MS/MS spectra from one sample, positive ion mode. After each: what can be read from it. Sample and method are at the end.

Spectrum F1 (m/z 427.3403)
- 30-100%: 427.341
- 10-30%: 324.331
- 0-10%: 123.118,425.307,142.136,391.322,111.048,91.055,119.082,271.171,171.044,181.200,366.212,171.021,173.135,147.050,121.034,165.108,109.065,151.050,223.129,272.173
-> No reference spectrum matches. No formula scored well. Losses from the precursor: 2 H2O to 391.322. Fragments with one fitting formula: 123.118 C9H15+, 91.055 C7H7+. tR 8.5 min.

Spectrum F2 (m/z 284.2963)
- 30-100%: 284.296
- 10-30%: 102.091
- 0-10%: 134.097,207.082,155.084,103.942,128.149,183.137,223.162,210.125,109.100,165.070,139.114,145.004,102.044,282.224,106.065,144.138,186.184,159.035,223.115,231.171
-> Best ion formula, uncertain: C18H38NO+. tR 8.5 min.

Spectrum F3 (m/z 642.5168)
- 30-100%: 391.308,171.014 [C3H7O8+],153.003 [C3H5O7+],137.009 [C3H5O6+],121.015 [C3H5O5+],133.088 [C6H13O3+]
- 10-30%: 155.020 [C3H7O7+],156.018,392.309,154.003,373.299,120.964,172.996,392.359,626.582,163.060 [C6H11O5+],177.044,144.076,523.478,117.039
- 0-10%: 194.034,255.265
-> Best ion formula, uncertain: C33H72NO10+. This spectrum alone may not be enough to confirm it. tR 8.4 min.
Chance of each structure for C33H68O10 [M+NH4]+: CCCCCCCCCCCCCCCOCCOCCOCCOCCOCCOCCOCCOCCOCCO: 0.25; not listed: 0.75

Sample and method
Acquired on: maXis
Run type: blank
Method: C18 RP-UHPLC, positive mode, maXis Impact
Study: Breast Milk metabolomics - Solvent Screen - take 2
